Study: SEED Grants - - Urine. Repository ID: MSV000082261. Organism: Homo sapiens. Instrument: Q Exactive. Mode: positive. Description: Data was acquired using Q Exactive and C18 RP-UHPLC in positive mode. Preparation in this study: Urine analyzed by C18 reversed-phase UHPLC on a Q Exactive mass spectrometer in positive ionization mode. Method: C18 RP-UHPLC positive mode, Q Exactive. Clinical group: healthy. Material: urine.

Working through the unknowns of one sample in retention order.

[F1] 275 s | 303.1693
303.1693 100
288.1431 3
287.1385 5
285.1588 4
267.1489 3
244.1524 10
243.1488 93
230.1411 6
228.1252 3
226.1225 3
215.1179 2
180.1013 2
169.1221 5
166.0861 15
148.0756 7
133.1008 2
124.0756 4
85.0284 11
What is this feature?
[M+H]+ of C17H22N2O3; a weak lead is CCC1=C(C)C(=O)NC1=Cc1[nH]c(C)c(CCC(=O)O)c1C or something close to it. Estimated probability 0.51.
Assigned peaks: 303.1693: C17H23N2O3+ (precursor); 287.1385: C16H19N2O3+ (loss of CH4); 285.1588: C17H21N2O2+ (loss of H2O); 243.1488: C15H19N2O+ (loss of C2H4O2); 169.1221: C10H17O2+; 166.0861: C9H12NO2+; 148.0756: C9H10NO+; 124.0756: C7H10NO+; 85.0284: C4H5O2+
Chance of each structure for C17H22N2O3 [M+H]+: CCC1=C(C)C(=O)NC1=Cc1[nH]c(C)c(CCC(=O)O)c1C (29%); CCC1=C(CC)C(=Cc2[nH]cc(CCC(=O)O)c2C)NC1=O (5%); CCC1=C(C)C(=O)NC1=Cc1cc(C)c(CCCC(=O)O)[nH]1 (4%); not listed (62%)

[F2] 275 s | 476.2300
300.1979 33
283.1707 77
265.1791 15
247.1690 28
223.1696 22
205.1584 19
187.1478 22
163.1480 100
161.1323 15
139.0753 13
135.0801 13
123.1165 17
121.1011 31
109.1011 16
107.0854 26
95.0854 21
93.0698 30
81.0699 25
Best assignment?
Losses from the precursor: C6H8O6 to 300.1979. Low-mass fragments fit 163.1480 C12H19+, 161.1323 C12H17+, 135.0801 C9H11O+, 123.1165 C9H15+, 121.1011 C9H13+, 109.1011 C8H13+, 107.0854 C8H11+, 95.0854 C7H11+, 93.0698 C7H9+, 81.0699 C6H9+.

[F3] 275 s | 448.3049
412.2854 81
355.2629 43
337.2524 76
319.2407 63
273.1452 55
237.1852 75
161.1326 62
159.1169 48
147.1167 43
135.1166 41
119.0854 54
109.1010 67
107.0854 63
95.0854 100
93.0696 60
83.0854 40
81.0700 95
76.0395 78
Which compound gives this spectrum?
[M+H-H2O]+ of C26H43NO6; a weak lead is glycocholic acid, CC(CCC(=O)NCC(=O)O)C1CCC2C3C(O)CC4CC(O)CCC4(C)C3CC(O)C12C or something close to it. Likely class: Steroids and steroid derivatives. Estimated probability 0.50.
Assigned peaks: 412.2854: C26H38NO3+ (loss of 2 H2O); 355.2629: C24H35O2+ (loss of C2H7NO3); 337.2524: C24H33O+; 319.2407: C24H31+; 237.1852: C15H25O2+; 161.1326: C12H17+; 159.1169: C12H15+; 147.1167: C11H15+; 135.1166: C10H15+; 119.0854: C9H11+; 109.1010: C8H13+; 107.0854: C8H11+; 95.0854: C7H11+; 93.0696: C7H9+; 83.0854: C6H11+; 81.0700: C6H9+; 76.0395: C2H6NO2+

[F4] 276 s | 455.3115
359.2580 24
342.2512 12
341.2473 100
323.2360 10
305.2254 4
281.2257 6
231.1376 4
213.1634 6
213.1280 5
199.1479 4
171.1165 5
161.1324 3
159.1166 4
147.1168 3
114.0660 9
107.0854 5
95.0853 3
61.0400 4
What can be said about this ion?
Candidate ion formulas, none certain: C24H43N2O6+ (score 0.64, explains 94%). Under C24H43N2O6+: peaks explained: 359.2580 C23H35O3+, 341.2473 C23H33O2+, 323.2360 C23H31O+, 305.2254 C23H29+, 281.2257 C21H29+, 213.1634 C16H21+, 213.1280 C15H17O+, 171.1165 C13H15+, 159.1166 C12H15+, 107.0854 C8H11+.

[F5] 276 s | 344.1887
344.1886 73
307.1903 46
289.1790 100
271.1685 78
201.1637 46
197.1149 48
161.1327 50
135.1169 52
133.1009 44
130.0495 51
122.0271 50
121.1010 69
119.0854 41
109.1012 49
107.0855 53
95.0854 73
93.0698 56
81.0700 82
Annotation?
Ion formula C17H30NO4S+; adduct and structure open. A better scan would help confirm this. Estimated probability 0.91.
Assigned peaks: 344.1886: C17H30NO4S+ (precursor); 201.1637: C15H21+; 161.1327: C12H17+; 135.1169: C10H15+; 133.1009: C10H13+; 130.0495: C5H8NO3+; 122.0271: C3H8NO2S+; 121.1010: C9H13+; 119.0854: C9H11+; 109.1012: C8H13+; 107.0855: C8H11+; 95.0854: C7H11+; 93.0698: C7H9+; 81.0700: C6H9+

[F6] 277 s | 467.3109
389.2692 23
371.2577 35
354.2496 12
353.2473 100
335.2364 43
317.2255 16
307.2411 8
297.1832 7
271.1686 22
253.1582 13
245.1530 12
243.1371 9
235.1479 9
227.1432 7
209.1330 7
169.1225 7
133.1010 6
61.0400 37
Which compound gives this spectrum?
Candidate ion formulas, none certain: C25H43N2O6+ (score 0.53, explains 88%). Under C25H43N2O6+: fragment formulas: 389.2692 C24H37O4+, 371.2577 C24H35O3+, 353.2473 C24H33O2+, 335.2364 C24H31O+, 317.2255 C24H29+, 307.2411 C23H31+, 253.1582 C18H21O+, 245.1530 C16H21O2+, 243.1371 C16H19O2+, 235.1479 C18H19+, 227.1432 C16H19O+, 209.1330 C16H17+, 169.1225 C10H17O2+, 133.1010 C10H13+.

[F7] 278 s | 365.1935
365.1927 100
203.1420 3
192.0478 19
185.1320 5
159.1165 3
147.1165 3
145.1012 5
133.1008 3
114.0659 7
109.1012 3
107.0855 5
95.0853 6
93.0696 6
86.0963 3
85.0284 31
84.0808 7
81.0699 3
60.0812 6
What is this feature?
Low-mass fragments fit 159.1165 C12H15+, 147.1165 C11H15+, 145.1012 C11H13+, 133.1008 C10H13+, 114.0659 C4H8N3O+, 109.1012 C8H13+, 107.0855 C8H11+, 95.0853 C7H11+, 93.0696 C7H9+, 86.0963 C5H12N+, 85.0284 C4H5O2+, 84.0808 C5H10N+, 81.0699 C6H9+, 60.0812 C3H10N+. Possible markers: 85.0284 (the acylcarnitine marker), 84.0808 (lysine or pipecolate immonium).

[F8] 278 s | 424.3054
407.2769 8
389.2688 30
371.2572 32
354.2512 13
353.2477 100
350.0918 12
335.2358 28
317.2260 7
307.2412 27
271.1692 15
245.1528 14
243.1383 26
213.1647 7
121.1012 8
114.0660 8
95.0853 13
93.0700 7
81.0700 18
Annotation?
[M+NH4]+ of C24H38O5, probably 3-alpha-7-beta-12-keto, CC(CCC(=O)O)C1CCC2C3C(O)CC4CC(O)CCC4(C)C3CC(=O)C12C. Estimated probability 0.78.
Assigned peaks: 389.2688: C24H37O4+ (loss of H2O + NH3); 371.2572: C24H35O3+ (loss of 2 H2O + NH3); 353.2477: C24H33O2+ (loss of H9NO3); 335.2358: C24H31O+ (loss of H11NO4); 307.2412: C23H31+; 121.1012: C9H13+; 95.0853: C7H11+; 93.0700: C7H9+; 81.0700: C6H9+
Chance of each structure for C24H38O5 [M+NH4]+: 3-alpha-7-beta-12-keto, CC(CCC(=O)O)C1CCC2C3C(O)CC4CC(O)CCC4(C)C3CC(=O)C12C (78%); not listed (22%)

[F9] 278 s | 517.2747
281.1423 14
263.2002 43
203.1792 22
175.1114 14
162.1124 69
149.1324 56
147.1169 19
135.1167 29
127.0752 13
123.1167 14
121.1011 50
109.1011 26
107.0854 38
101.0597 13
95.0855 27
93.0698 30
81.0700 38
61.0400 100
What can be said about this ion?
Candidate ion formulas, none certain: C24H41N2O10+ (score 0.50, explains 97%). Under C24H41N2O10+: peaks explained: 263.2002 C17H27O2+, 203.1792 C15H23+, 175.1114 C12H15O+, 162.1124 C7H16NO3+, 149.1324 C11H17+, 147.1169 C11H15+, 135.1167 C10H15+, 127.0752 C7H11O2+, 123.1167 C9H15+, 121.1011 C9H13+, 109.1011 C8H13+, 107.0854 C8H11+, 101.0597 C5H9O2+, 95.0855 C7H11+, 93.0698 C7H9+, 81.0700 C6H9+.

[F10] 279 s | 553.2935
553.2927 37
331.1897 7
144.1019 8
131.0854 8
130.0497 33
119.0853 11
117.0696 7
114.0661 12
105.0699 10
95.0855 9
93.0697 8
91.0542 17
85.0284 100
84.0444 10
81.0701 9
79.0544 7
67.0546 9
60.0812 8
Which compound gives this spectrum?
Low-mass fragments fit 144.1019 C7H14NO2+, 131.0854 C10H11+, 130.0497 C5H8NO3+, 119.0853 C9H11+, 117.0696 C9H9+, 114.0661 C4H8N3O+, 105.0699 C8H9+, 95.0855 C7H11+, 93.0697 C7H9+, 91.0542 C7H7+, 85.0284 C4H5O2+, 84.0444 C4H6NO+, 81.0701 C6H9+, 79.0544 C6H7+, 67.0546 C5H7+, 60.0812 C3H10N+. Possible markers: 91.0542 (benzyl or tropylium), 85.0284 (the acylcarnitine marker). Candidate ion formulas, none certain: C28H45N2O7S+ (score 0.21, explains 95%).

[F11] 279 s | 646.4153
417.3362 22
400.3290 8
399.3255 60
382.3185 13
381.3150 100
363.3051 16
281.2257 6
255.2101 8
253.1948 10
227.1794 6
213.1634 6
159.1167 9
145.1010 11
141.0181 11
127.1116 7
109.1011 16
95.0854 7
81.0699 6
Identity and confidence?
Likely formula C33H56O11 ([M+NH4]+, ion C33H60NO11+).

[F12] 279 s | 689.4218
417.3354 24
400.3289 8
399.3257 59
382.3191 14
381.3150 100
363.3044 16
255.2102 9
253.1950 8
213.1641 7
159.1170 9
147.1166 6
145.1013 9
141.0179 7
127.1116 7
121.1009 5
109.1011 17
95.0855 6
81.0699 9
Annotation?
Low-mass fragments fit 159.1170 C12H15+, 147.1166 C11H15+, 145.1013 C11H13+, 127.1116 C8H15O+, 121.1009 C9H13+, 109.1011 C8H13+, 95.0855 C7H11+, 81.0699 C6H9+. Candidate ion formulas, none certain: C37H62NaO10+ (score 0.10, explains 96%).

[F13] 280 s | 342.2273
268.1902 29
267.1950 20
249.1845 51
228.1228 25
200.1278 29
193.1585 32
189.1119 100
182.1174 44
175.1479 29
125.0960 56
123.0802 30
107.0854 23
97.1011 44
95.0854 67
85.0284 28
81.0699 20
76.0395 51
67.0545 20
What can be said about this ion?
A weak lead: FA 16:2;O2 amide of glycine, C18H31NO5, [M+H]+. Estimated probability 0.54.
Assigned peaks: 268.1902: C15H26NO3+ (loss of C3H6O2); 267.1950: C16H27O3+ (loss of C2H5NO2); 249.1845: C16H25O2+ (loss of C2H7NO3); 228.1228: C11H18NO4+; 200.1278: C10H18NO3+; 193.1585: C13H21O+; 189.1119: C9H17O4+; 182.1174: C10H16NO2+; 175.1479: C13H19+; 125.0960: C8H13O+; 123.0802: C8H11O+; 107.0854: C8H11+; 97.1011: C7H13+; 95.0854: C7H11+; 85.0284: C4H5O2+; 81.0699: C6H9+; 76.0395: C2H6NO2+; 67.0545: C5H7+

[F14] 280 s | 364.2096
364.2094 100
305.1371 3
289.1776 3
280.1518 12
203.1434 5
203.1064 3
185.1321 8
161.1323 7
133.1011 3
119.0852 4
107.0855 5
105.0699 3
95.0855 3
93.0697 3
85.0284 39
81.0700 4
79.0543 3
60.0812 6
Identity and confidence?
Low-mass fragments fit 161.1323 C12H17+, 133.1011 C10H13+, 119.0852 C9H11+, 107.0855 C8H11+, 105.0699 C8H9+, 95.0855 C7H11+, 93.0697 C7H9+, 85.0284 C4H5O2+, 81.0700 C6H9+, 79.0543 C6H7+, 60.0812 C3H10N+. Possible markers: 85.0284 (the acylcarnitine marker).

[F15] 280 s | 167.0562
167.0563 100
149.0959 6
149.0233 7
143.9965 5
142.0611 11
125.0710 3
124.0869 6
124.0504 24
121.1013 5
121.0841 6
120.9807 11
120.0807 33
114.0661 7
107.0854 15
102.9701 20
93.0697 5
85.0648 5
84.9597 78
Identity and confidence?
Likely formula C6H6N4O2 ([M+H]+, ion C6H7N4O2+). Much of the strong signal is not assigned to this ion.

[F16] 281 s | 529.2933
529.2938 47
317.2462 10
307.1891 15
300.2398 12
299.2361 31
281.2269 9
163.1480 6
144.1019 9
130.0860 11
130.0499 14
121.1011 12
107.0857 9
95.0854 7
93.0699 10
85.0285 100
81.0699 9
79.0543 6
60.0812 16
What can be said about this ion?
Low-mass fragments fit 163.1480 C12H19+, 144.1019 C7H14NO2+, 130.0860 C6H12NO2+, 130.0499 C5H8NO3+, 121.1011 C9H13+, 107.0857 C8H11+, 95.0854 C7H11+, 93.0699 C7H9+, 85.0285 C4H5O2+, 81.0699 C6H9+, 79.0543 C6H7+, 60.0812 C3H10N+. Possible markers: 85.0285 (the acylcarnitine marker). Candidate ion formulas, none certain: C26H45N2O7S+ (score 0.45, explains 97%).

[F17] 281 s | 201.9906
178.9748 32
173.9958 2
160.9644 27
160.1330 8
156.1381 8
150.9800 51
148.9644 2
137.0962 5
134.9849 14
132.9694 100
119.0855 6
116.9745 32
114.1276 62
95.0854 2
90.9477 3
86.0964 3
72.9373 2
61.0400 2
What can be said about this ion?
Reads as inorganic or metal-containing ion. Estimated probability 0.80.

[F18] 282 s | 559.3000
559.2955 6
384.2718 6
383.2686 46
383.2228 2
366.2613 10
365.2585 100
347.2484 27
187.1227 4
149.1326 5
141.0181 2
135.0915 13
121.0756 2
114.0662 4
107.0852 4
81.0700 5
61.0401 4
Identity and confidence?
Ion formula probably C30H43N2O8+. Estimated probability 0.68.
Assigned peaks: 559.2955: C30H43N2O8+ (precursor); 383.2686: C24H35N2O2+; 365.2585: C24H33N2O+; 347.2484: C24H31N2+; 187.1227: C12H15N2+; 149.1326: C11H17+; 135.0915: C8H11N2+; 81.0700: C6H9+

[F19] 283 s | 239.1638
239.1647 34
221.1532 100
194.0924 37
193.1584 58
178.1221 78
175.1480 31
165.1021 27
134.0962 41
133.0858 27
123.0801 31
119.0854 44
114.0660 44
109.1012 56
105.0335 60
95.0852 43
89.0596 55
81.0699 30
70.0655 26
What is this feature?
Losses from the precursor: H2O to 221.1532, CH2O2 to 193.1584, CH2O2 + H2O to 175.1480. Low-mass fragments fit 165.1021 C9H13N2O+, 133.0858 C6H13O3+, 123.0801 C8H11O+, 119.0854 C9H11+, 109.1012 C8H13+, 95.0852 C7H11+, 89.0596 C4H9O2+, 81.0699 C6H9+. Possible markers: 133.0858 (polyethylene glycol unit), 89.0596 (polyethylene glycol unit).

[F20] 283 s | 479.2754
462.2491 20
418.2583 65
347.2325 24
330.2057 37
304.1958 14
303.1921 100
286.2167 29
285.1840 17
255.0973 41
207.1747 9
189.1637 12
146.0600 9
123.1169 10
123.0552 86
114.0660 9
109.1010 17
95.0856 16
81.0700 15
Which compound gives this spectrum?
Ion formula probably C25H39N2O7+. A better scan would help confirm this. Estimated probability 0.85.
Assigned peaks: 462.2491: C25H36NO7+ (loss of NH3); 418.2583: C24H36NO5+ (loss of CH3NO2); 347.2325: C20H31N2O3+; 330.2057: C20H28NO3+; 303.1921: C14H27N2O5+; 286.2167: C19H28NO+; 285.1840: C19H25O2+; 255.0973: C11H15N2O5+; 207.1747: C14H23O+; 189.1637: C14H21+; 146.0600: C9H8NO+; 123.1169: C9H15+; 123.0552: C6H7N2O+; 109.1010: C8H13+; 95.0856: C7H11+; 81.0700: C6H9+

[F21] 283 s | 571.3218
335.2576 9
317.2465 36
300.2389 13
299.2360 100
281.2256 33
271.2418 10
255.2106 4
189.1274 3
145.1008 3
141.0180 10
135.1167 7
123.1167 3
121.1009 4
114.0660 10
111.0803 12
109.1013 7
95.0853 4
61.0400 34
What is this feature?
Ion formula probably C28H47N2O10+. This ion alone may not settle the call. Estimated probability 0.62.
Assigned peaks: 335.2576: C21H35O3+; 317.2465: C21H33O2+; 299.2360: C21H31O+; 281.2256: C21H29+; 271.2418: C20H31+; 141.0180: C6H5O4+; 135.1167: C10H15+; 121.1009: C9H13+; 111.0803: C7H11O+; 109.1013: C8H13+

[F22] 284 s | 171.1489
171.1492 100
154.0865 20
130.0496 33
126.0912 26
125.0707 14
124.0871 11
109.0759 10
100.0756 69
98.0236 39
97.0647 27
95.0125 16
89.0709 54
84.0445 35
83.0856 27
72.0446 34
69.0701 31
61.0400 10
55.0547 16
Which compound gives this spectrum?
Likely formula C9H18N2O ([M+H]+, ion C9H19N2O+). Estimated probability 0.89.
Assigned peaks: 171.1492: C9H19N2O+ (precursor); 126.0912: C7H12NO+ (loss of C2H7N); 109.0759: C6H9N2+ (loss of C3H10O); 100.0756: C5H10NO+ (loss of C4H9N); 97.0647: C6H9O+ (loss of C3H10N2); 89.0709: C3H9N2O+ (loss of C6H10); 84.0445: C4H6NO+ (loss of C5H13N); 83.0856: C6H11+ (loss of C3H8N2O); 72.0446: C3H6NO+ (loss of C6H13N); 69.0701: C5H9+; 55.0547: C4H7+
Chance of each structure for C9H18N2O [M+H]+: 3-Cyclohexyl-1,1-dimethylurea, CN(C)C(=O)NC1CCCCC1 (12%); not listed (88%)

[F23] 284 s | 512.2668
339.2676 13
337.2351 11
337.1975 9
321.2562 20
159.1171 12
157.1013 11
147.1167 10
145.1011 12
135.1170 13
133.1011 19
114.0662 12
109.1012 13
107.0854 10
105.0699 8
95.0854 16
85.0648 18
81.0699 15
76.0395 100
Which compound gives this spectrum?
Likely formula C26H41NO7S ([M+H]+, ion C26H42NO7S+). Likely class: Steroids and steroid derivatives. Estimated probability 0.71.
Assigned peaks: 339.2676: C24H35O+; 337.1975: C23H29S+; 321.2562: C24H33+; 159.1171: C12H15+; 157.1013: C12H13+; 147.1167: C11H15+; 145.1011: C11H13+; 135.1170: C10H15+; 133.1011: C10H13+; 109.1012: C8H13+; 107.0854: C8H11+; 105.0699: C8H9+; 95.0854: C7H11+; 85.0648: C5H9O+; 81.0699: C6H9+; 76.0395: C2H6NO2+
Chance of each structure: CC(CCC(=O)NCC(=O)O)C1CCC2C3CC=C4CC(OS(=O)(=O)O)CCC4(C)C3CCC12C as [M+H]+ (27%); CC(CCC(=O)NCC(=O)O)C1CCC2C3C(O)CC4CC(OS(=O)(=O)O)CCC4(C)C3CCC12C as [M+H-H2O]+ (5%); not listed (68%)

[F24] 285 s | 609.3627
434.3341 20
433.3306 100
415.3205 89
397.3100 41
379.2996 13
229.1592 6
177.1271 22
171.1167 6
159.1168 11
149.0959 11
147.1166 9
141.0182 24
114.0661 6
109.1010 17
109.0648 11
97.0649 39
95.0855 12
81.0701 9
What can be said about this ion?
Likely formula C33H52O10 ([M+H]+, ion C33H53O10+). Estimated probability 0.88.
Assigned peaks: 433.3306: C27H45O4+; 415.3205: C27H43O3+; 397.3100: C27H41O2+; 379.2996: C27H39O+; 229.1592: C16H21O+; 177.1271: C12H17O+; 171.1167: C13H15+; 159.1168: C12H15+; 149.0959: C10H13O+; 147.1166: C11H15+; 141.0182: C6H5O4+; 109.1010: C8H13+; 109.0648: C7H9O+; 97.0649: C6H9O+; 95.0855: C7H11+; 81.0701: C6H9+

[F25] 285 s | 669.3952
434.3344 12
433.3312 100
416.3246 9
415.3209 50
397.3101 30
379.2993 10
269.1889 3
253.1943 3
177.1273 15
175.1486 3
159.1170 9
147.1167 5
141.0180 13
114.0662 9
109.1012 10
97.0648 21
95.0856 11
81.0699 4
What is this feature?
Low-mass fragments fit 159.1170 C12H15+, 114.0662 C4H8N3O+, 109.1012 C8H13+, 97.0648 C6H9O+, 95.0856 C7H11+. Candidate ion formulas, none certain: C34H57N2O11+ (score 0.23, explains 96%).
